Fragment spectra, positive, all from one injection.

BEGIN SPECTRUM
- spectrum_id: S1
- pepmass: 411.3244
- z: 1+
81.0709 = 14 C6H9+ / 83.0860 = 28 C6H11+ / 85.0770 = 4 / 85.1018 = 49 C6H13+ / 91.9255 = 5 / 95.0870 = 18 / 97.1021 = 7 C7H13+ / 107.0859 = 6 C8H11+ /
109.1026 = 20 / 119.0867 = 6 / 121.1019 = 5 / 125.1340 = 18 / 137.1337 = 5 / 145.1024 = 4 / 159.1184 = 15 / 161.1341 = 6 /
173.1347 = 5 / 175.1507 = 4 / 187.0773 = 5 / 197.0974 = 5 / 201.0927 = 8 / 215.1069 = 9 C14H15O2+ / 225.1293 = 5 / 229.1245 = 7 /
255.2123 = 4 / 285.1894 = 24 / 286.1924 = 5 / 299.2000 = 35 C20H27O2+ / 300.2087 = 5 / 313.2156 = 54 C21H29O2+ / 314.2243 = 15 C21H30O2+• / 327.2313 = 100 C22H31O2+ /
328.2357 = 26 / 341.2528 = 21 / 355.2645 = 11 C24H35O2+ / 395.3754 = 33
END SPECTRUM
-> Tentative composition C28H43O2+. The call may need more than this one scan. Retention 6.3 min.

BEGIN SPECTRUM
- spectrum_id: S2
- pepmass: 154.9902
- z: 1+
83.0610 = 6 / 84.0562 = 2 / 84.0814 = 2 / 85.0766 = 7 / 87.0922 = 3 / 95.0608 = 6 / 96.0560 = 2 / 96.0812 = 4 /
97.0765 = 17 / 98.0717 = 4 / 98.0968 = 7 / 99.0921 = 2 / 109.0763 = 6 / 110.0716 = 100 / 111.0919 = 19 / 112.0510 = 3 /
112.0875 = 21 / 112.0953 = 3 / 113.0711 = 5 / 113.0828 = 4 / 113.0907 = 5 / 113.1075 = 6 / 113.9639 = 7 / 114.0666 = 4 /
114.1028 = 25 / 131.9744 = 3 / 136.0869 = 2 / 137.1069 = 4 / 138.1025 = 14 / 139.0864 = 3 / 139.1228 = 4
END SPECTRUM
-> Formula: undetermined. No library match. Retention 6.3 min.

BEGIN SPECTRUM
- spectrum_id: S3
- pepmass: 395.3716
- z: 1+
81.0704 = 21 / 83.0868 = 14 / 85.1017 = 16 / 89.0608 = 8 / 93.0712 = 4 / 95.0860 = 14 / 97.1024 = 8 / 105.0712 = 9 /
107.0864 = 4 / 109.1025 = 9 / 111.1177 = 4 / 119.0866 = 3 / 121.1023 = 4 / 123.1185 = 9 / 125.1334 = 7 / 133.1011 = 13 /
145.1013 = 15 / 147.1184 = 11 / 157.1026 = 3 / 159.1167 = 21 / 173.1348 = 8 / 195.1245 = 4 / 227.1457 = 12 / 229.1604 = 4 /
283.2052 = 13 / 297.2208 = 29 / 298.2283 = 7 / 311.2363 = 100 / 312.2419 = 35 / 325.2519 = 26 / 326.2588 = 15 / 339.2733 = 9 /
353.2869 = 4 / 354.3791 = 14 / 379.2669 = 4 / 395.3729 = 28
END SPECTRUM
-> Low-mass fragments fit 159.1167 C12H15+, 145.1013 C11H13+, 95.0860 C7H11+, 85.1017 C6H13+, 81.0704 C6H9+. Formula: undetermined. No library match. Retention 6.4 min.

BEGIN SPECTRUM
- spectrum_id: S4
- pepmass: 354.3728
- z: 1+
83.0866 = 1 / 85.1022 = 1 C6H13+ / 88.0767 = 1 C4H10NO+ / 88.1130 = 1 C5H14N+ / 89.0553 = 1 / 89.0608 = 3 / 91.9254 = 1 / 95.0866 = 1 C7H11+ /
96.0129 = 1 / 97.1023 = 1 / 102.0927 = 1 / 124.0882 = 1 / 125.0975 = 1 / 133.0876 = 3 / 170.1027 = 1 / 191.8100 = 1 /
283.1787 = 3 / 284.2948 = 13 C18H38NO+ / 285.3016 = 1 / 299.2057 = 3 / 308.9034 = 2 / 309.9037 = 1 / 354.3726 = 100 precursor
END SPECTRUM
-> Likely amylamine-C18:0, CCCCCCCCCCCCCCCCCC(=O)NCCCCC or a close isomer (C23H47NO, [M+H]+). Likely class: Fatty Acyls. Retention 6.4 min.
Possible structures for C23H47NO [M+H]+ (probability): N-(3-methylbutyl)octadecanamide, CCCCCCCCCCCCCCCCCC(=O)NCCC(C)C, p=0.07 | amylamine-C18:0, CCCCCCCCCCCCCCCCCC(=O)NCCCCC, p=0.05 | CCCCCCCCCCCCCCCCCC(=O)NCC(C)CC (in silico), p=0.04 | something else, p=0.84

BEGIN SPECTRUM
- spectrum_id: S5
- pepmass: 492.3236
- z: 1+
251.0464 = 46 C12H12O4P+ / 252.0496 = 7 / 307.1089 = 60 C16H20O4P+ / 308.1122 = 12 / 363.1714 = 100 C20H28O4P+ / 364.1748 = 27 / 365.1778 = 2 / 419.2340 = 41 C24H36O4P+ /
420.2372 = 13 / 475.2965 = 15 C28H44O4P+ / 476.3003 = 5
END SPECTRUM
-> [M+NH4]+ of C28H43O4P; best candidate, uncertain: bis(2,4-ditert-butylphenyl) hydrogen phosphate, CC(C)(C)c1ccc(OP(=O)(O)Oc2ccc(C(C)(C)C)cc2C(C)(C)C)c(C(C)(C)C)c1. Likely class: Organic phosphoric acids and derivatives. Retention 6.4 min.
Possible structures for C28H43O4P [M+NH4]+ (probability): bis(2,4-ditert-butylphenyl) hydrogen phosphate, CC(C)(C)c1ccc(OP(=O)(O)Oc2ccc(C(C)(C)C)cc2C(C)(C)C)c(C(C)(C)C)c1, p=0.64 | bis(2,6-ditert-butylphenyl) hydrogen phosphate, CC(C)(C)c1cccc(C(C)(C)C)c1OP(=O)(O)Oc1c(C(C)(C)C)cccc1C(C)(C)C, p=0.04 | bis(3,5-ditert-butylphenyl) hydrogen phosphate, CC(C)(C)c1cc(OP(=O)(O)Oc2cc(C(C)(C)C)cc(C(C)(C)C)c2)cc(C(C)(C)C)c1, p=0.03 | something else, p=0.29

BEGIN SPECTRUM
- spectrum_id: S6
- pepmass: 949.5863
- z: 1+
251.0218 = 2 / 251.0465 = 47 C12H12O4P+ / 252.0495 = 6 / 307.0752 = 3 / 307.1090 = 59 C16H20O4P+ / 308.1122 = 9 / 363.1715 = 100 / 364.1750 = 21 /
419.2340 = 45 / 420.2378 = 11 / 475.2961 = 16 / 476.3010 = 5
END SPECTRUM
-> Tentative composition C56H87O8P2+. Retention 6.4 min.
Possible structures for C28H43O4P [2M+H]+ (probability): bis(2,4-ditert-butylphenyl) hydrogen phosphate, CC(C)(C)c1ccc(OP(=O)(O)Oc2ccc(C(C)(C)C)cc2C(C)(C)C)c(C(C)(C)C)c1, p=0.30 | something else, p=0.70

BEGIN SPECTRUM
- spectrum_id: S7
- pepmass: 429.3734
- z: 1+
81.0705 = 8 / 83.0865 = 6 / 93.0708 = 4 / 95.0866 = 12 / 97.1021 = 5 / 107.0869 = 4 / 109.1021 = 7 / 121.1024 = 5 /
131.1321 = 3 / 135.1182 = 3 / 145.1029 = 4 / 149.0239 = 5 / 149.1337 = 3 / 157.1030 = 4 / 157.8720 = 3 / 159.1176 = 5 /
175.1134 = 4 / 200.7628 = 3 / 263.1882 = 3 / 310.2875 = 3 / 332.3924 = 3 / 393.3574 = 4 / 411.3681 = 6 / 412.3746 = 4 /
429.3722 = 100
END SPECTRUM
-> Composition C29H49O2+; not identified further. This scan alone may not settle the call. Retention 6.4 min.

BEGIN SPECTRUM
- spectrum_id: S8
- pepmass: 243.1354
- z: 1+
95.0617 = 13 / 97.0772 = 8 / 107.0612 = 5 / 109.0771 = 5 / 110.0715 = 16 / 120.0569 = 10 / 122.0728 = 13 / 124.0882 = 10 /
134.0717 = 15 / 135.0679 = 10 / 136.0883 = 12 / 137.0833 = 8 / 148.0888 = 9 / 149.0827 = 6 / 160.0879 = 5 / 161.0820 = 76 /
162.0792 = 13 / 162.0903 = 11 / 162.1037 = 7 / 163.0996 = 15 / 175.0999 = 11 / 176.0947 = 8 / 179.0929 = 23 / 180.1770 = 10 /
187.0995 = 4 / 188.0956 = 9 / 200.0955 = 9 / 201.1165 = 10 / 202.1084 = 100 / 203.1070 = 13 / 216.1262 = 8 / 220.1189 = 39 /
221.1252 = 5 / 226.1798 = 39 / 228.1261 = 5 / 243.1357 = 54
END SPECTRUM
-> Composition C12H15N6+; not identified further. This ion alone may not settle the call. Retention 6.4 min.

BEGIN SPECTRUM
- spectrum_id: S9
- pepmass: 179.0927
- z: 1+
81.0452 = 5 C4H5N2+ / 83.0609 = 5 C4H7N2+ / 95.0608 = 25 C5H7N2+ / 96.0561 = 8 C4H6N3+ / 97.0399 = 3 / 97.0764 = 11 C5H9N2+ / 98.0716 = 4 C4H8N3+ / 109.0764 = 5 C6H9N2+ /
110.0715 = 19 C5H8N3+ / 111.0804 = 4 / 111.0919 = 9 C6H11N2+ / 111.9686 = 7 / 112.0873 = 11 C5H10N3+ / 113.9641 = 4 / 116.9721 = 16 / 120.0558 = 8 C6H6N3+ /
121.0763 = 5 C7H9N2+ / 122.0714 = 10 C6H8N3+ / 123.0917 = 4 / 124.0873 = 4 C6H10N3+ / 134.0712 = 5 C7H8N3+ / 136.0868 = 21 C7H10N3+ / 137.0821 = 100 C6H9N4+ / 137.1070 = 5 /
138.0677 = 4 / 138.0863 = 7 / 138.1024 = 19 / 139.0612 = 6 C5H7N4O+ / 139.0976 = 12 / 139.9877 = 7 / 151.0977 = 3 / 155.9743 = 4 /
161.0819 = 7 C8H9N4+ / 162.1022 = 10 / 163.0973 = 6 / 179.0927 = 19 precursor
END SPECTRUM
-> Likely formula C8H10N4O ([M+H]+, ion C8H11N4O+). Retention 6.4 min.

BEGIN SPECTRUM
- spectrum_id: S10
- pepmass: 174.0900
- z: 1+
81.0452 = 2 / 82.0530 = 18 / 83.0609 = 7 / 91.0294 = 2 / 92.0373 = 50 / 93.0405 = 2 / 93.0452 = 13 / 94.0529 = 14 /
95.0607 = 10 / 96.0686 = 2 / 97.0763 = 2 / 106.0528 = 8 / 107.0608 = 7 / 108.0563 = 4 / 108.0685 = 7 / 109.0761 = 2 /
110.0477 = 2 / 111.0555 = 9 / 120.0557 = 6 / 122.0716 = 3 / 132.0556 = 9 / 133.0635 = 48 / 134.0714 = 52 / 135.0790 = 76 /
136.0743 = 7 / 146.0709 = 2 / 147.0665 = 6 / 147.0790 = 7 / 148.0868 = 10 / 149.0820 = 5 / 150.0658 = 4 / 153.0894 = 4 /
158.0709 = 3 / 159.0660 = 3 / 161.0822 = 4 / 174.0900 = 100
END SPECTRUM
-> Low-mass fragments fit 161.0822 C8H9N4+, 147.0665 C7H7N4+, 134.0714 C7H8N3+, 132.0556 C7H6N3+, 120.0557 C6H6N3+, 107.0608 C6H7N2+. Formula: undetermined. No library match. Retention 6.5 min.

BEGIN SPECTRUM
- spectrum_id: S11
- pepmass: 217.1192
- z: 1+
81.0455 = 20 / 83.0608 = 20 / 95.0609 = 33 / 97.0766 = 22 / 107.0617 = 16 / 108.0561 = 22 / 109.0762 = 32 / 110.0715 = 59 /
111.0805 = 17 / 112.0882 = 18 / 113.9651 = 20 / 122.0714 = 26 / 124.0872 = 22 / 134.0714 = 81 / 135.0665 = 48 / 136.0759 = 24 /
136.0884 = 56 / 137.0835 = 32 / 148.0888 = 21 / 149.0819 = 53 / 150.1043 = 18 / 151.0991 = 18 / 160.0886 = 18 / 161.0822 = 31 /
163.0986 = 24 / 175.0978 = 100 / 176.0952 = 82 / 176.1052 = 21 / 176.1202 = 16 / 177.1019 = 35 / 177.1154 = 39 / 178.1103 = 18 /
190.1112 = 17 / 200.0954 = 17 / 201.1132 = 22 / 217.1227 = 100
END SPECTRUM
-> Low-mass fragments fit 161.0822 C8H9N4+, 134.0714 C7H8N3+, 124.0872 C6H10N3+, 122.0714 C6H8N3+, 111.0805 C7H11O+, 110.0715 C5H8N3+, 109.0762 C6H9N2+, 97.0766 C5H9N2+, 95.0609 C5H7N2+, 83.0608 C4H7N2+. Possible markers: 110.0715 (histidine immonium). Formula: undetermined. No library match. Retention 6.5 min.

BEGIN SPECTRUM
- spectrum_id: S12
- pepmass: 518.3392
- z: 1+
251.0230 = 2 / 251.0464 = 43 C12H12O4P+ / 252.0497 = 6 / 307.1089 = 57 C16H20O4P+ / 308.1121 = 12 / 363.1077 = 3 / 363.1714 = 100 C20H28O4P+ / 364.1747 = 25 /
365.1851 = 4 / 419.2339 = 44 C24H36O4P+ / 420.2374 = 14 / 475.2968 = 15 C28H44O4P+ / 476.3002 = 5
END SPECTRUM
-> Tentative composition C30H49NO4P+. Retention 6.5 min.

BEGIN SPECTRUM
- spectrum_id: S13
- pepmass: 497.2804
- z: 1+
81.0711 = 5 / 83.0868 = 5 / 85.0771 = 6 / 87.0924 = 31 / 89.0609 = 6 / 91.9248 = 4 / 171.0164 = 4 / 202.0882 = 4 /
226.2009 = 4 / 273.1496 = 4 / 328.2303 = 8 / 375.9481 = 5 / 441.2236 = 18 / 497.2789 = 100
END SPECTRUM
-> Tentative composition C24H41N4O5S+. This scan alone may not settle the call. Retention 6.5 min.

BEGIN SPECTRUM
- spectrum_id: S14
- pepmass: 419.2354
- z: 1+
80.0340 = 5 / 89.0605 = 8 / 91.9078 = 5 / 95.0867 = 6 / 107.0861 = 5 C8H11+ / 109.1028 = 5 / 110.0726 = 6 / 116.8745 = 4 /
120.9929 = 4 / 133.0873 = 6 / 149.0249 = 9 / 171.1379 = 39 / 251.0464 = 100 C12H12O4P+ / 252.0531 = 11 / 307.1096 = 55 C16H20O4P+ / 308.1163 = 8 /
357.2146 = 9 / 363.1724 = 53 C20H28O4P+ / 364.1790 = 8 / 380.8752 = 5 / 401.6631 = 6
END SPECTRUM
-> Tentative composition C24H36O4P+. Retention 6.5 min.

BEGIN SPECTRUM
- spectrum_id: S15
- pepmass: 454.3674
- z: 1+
85.1025 = 16 / 95.0865 = 5 C7H11+ / 97.1026 = 3 / 111.8812 = 3 / 137.1340 = 4 / 160.0779 = 18 / 201.0929 = 7 / 202.0862 = 100 C12H12NO2+ /
203.0924 = 15 / 213.1296 = 3 / 226.8943 = 4 / 229.1203 = 3 / 285.1900 = 6 / 297.2247 = 4 / 311.0890 = 3 / 313.2151 = 26 C21H29O2+ /
314.2253 = 5 / 327.2370 = 16 / 328.2267 = 46 C21H30NO2+ / 329.2334 = 5 / 336.8064 = 12 / 341.2518 = 5 / 355.2708 = 4 / 411.3336 = 13 /
412.3344 = 3 / 446.1276 = 3
END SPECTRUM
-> Tentative composition C30H48NO2+. Retention 6.5 min.

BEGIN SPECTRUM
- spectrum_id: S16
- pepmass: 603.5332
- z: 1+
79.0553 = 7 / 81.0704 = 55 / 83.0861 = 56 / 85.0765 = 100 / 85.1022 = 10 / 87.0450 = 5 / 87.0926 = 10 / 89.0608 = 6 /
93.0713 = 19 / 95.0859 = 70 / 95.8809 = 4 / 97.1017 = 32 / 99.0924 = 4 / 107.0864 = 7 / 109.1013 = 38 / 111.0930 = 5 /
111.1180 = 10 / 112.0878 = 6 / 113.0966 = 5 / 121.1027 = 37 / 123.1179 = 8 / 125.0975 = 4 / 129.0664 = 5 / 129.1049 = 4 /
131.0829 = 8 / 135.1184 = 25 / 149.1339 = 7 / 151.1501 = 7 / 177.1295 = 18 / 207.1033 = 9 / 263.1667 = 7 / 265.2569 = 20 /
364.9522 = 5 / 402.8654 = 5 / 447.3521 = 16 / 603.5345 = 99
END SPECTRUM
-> Low-mass fragments fit 109.1013 C8H13+, 97.1017 C7H13+, 95.0859 C7H11+, 85.0765 C4H9N2+, 83.0861 C6H11+, 81.0704 C6H9+. Formula: undetermined. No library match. Retention 6.6 min.

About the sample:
Listed for the study as a whole: Homo sapiens, environmental samples
MS platform: Orbitrap (Q-Exactive)
Study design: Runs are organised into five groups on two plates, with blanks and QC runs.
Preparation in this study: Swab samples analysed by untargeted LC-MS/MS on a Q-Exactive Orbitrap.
Material: swab
